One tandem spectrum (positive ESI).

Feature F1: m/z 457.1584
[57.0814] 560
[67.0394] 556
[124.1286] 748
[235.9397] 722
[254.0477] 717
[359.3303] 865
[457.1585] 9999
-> The ion is C21H26N2NaO8+. This ion alone may not settle the call. It comes off at 9.8 min. Energy setting: 30.

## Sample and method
Source given for the study: Reticulitermes speratus
Acquired on: Q Exactive
This injection: sex: female; isolate: SQMC_MT552; tissue: Secondary queen midgut content; organism: Reticulitermes speratus
